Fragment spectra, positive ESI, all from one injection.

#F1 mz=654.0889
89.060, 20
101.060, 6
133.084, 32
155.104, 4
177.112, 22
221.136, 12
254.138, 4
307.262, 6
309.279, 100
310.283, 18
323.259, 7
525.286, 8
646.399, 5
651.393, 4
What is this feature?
Low-mass fragments fit 101.060 C5H9O2+, 89.060 C4H9O2+. Often a marker: 89.060 (polyethylene glycol unit); isomers are possible. Eluted at 5.9 min.

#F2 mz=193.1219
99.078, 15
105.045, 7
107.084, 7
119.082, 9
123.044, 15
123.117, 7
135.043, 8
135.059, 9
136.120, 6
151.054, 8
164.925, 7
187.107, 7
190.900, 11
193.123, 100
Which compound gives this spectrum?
Ion formula C12H17O2+; adduct and structure open. Eluted at 5.6 min.

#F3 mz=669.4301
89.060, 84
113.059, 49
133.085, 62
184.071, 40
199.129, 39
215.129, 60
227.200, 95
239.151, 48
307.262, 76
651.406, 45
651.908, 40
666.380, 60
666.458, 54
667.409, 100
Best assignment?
Low-mass fragments fit 89.060 C4H9O2+. Often a marker: 89.060 (polyethylene glycol unit); isomers are possible. Eluted at 5.7 min.

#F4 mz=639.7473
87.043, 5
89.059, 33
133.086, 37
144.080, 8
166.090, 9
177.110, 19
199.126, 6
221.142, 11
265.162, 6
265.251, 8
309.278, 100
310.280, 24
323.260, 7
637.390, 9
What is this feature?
Low-mass fragments fit 144.080 C10H10N+, 89.059 C4H9O2+. Often a marker: 89.059 (polyethylene glycol unit); isomers are possible. Eluted at 5.9 min.

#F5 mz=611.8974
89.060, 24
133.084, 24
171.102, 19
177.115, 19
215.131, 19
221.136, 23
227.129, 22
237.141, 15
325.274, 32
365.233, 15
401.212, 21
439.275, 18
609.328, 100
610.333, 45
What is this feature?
Low-mass fragments fit 89.060 C4H9O2+. Often a marker: 89.060 (polyethylene glycol unit); isomers are possible. Eluted at 5.3 min.

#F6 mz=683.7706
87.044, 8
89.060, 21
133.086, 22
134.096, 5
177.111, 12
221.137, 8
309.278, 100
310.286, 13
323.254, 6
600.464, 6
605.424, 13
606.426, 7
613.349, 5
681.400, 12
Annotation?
Low-mass fragments fit 87.044 C4H7O2+. Eluted at 5.9 min.

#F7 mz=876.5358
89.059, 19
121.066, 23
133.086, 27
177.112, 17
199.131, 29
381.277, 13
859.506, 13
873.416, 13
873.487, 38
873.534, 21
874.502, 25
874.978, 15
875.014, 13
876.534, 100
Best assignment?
Neutral losses: NH3 to 859.506. Low-mass fragments fit 89.059 C4H9O2+. Often a marker: 89.059 (polyethylene glycol unit); isomers are possible. Eluted at 5.2 min.

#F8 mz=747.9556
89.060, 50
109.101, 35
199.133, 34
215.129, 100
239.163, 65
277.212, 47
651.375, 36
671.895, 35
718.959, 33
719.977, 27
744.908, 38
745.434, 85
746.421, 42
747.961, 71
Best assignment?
Low-mass fragments fit 109.101 C8H13+. Eluted at 5.0 min.
